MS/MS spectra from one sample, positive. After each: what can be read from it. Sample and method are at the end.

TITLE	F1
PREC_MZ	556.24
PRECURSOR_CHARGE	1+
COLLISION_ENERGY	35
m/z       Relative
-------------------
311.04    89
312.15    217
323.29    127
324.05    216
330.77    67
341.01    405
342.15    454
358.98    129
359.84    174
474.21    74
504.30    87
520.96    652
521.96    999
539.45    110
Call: Tentative composition C26H38NO12+. The call may need more than this one scan. Retention time: 2313 s.

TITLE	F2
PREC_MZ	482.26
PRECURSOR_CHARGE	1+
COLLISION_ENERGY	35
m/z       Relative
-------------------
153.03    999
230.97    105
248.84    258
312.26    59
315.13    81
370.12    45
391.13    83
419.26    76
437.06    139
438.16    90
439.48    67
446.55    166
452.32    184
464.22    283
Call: Tentative composition C21H40NO11+. The call may need more than this one scan. Retention time: 2323 s.

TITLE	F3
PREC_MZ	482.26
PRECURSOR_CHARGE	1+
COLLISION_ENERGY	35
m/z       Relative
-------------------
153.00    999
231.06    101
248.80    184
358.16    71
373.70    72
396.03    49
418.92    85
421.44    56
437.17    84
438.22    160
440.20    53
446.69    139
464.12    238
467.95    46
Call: Tentative composition C20H37N5NaO7+. The call may need more than this one scan. Retention time: 2325 s.

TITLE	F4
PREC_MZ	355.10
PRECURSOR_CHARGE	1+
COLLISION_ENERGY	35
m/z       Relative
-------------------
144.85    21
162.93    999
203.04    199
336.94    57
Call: Tentative composition C16H19O9+. The call may need more than this one scan. Retention time: 2332 s.

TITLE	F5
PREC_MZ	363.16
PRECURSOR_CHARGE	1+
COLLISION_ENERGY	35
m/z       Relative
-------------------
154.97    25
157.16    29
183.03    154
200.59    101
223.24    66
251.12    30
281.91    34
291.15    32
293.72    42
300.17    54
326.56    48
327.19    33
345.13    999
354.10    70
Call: Tentative composition C16H27O9+. The call may need more than this one scan. Retention time: 2333 s.

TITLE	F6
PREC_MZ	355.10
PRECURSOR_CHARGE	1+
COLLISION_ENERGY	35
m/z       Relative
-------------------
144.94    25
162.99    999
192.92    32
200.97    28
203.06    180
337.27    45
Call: Tentative composition C16H19O9+. The call may need more than this one scan. Retention time: 2335 s.

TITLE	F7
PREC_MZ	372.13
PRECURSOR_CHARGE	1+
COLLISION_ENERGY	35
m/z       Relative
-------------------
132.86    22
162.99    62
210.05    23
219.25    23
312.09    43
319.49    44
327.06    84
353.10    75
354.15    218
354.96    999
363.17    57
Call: Tentative composition C16H22NO9+. The call may need more than this one scan. Retention time: 2336 s.

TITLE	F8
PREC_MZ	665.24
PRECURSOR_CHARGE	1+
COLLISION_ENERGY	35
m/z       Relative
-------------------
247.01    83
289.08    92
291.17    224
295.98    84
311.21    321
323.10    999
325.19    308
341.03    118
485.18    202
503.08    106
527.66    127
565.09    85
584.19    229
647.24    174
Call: Tentative composition C32H41O15+. The call may need more than this one scan. Retention time: 2358 s.

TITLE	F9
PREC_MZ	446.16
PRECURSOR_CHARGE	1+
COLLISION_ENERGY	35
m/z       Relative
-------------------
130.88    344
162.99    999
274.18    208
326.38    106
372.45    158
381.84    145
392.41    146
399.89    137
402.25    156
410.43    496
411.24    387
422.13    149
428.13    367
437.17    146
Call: Tentative composition C19H28NO11+. The call may need more than this one scan. Retention time: 2369 s.

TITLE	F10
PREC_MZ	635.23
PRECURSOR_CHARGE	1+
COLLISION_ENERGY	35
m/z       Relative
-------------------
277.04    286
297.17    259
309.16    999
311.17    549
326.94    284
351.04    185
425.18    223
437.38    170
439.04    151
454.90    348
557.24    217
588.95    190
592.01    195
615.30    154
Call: Tentative composition C31H39O14+. The call may need more than this one scan. Retention time: 2374 s.

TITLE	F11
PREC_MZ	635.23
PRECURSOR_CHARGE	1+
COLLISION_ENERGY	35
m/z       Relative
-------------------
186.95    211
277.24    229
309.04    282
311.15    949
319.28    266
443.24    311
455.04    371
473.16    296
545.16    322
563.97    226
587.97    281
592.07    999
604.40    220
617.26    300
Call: Tentative composition C31H39O14+. The call may need more than this one scan. Retention time: 2377 s.

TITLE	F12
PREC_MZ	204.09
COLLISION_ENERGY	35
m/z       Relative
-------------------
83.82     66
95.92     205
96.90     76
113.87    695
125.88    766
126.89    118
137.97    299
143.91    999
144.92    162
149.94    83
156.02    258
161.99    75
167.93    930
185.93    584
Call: Tentative composition C8H14NO5+. The call may need more than this one scan. Retention time: 2381 s.

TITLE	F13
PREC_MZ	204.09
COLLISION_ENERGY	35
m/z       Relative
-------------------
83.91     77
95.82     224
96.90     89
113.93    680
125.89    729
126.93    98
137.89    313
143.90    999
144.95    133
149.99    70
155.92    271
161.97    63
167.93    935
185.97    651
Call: Tentative composition C8H14NO5+. The call may need more than this one scan. Retention time: 2385 s.

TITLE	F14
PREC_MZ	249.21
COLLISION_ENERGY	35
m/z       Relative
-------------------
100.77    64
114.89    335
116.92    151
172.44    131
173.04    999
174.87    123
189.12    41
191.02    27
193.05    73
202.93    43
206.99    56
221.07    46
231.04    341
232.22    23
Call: Tentative composition C13H29O4+. The call may need more than this one scan. Retention time: 2386 s.

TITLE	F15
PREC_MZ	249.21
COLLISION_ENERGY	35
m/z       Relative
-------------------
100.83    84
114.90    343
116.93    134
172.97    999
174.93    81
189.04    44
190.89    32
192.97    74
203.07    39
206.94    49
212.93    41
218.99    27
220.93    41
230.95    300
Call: Tentative composition C13H29O4+. The call may need more than this one scan. Retention time: 2390 s.

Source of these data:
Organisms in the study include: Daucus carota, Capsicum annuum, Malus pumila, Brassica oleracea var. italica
Instrument: LTQ-FT (Thermo Fisher Scientific)
Sample metadata: tissue: root; organism: Daucus carota; isolate: KDRI2022_SE62_KP003
Title: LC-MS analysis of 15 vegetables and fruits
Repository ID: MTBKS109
